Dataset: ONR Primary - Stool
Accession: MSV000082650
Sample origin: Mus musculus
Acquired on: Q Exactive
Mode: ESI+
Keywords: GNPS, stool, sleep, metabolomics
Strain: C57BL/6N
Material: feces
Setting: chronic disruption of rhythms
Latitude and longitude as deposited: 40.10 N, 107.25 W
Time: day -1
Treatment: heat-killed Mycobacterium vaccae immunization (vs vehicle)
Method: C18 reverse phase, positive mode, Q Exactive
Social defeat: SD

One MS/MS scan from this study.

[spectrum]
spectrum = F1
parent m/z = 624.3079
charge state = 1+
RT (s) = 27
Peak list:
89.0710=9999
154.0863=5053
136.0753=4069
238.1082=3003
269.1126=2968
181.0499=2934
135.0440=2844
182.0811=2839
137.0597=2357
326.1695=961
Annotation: By mass alone: 154.0863 C8H12NO2+, 89.0710 C3H9N2O+.
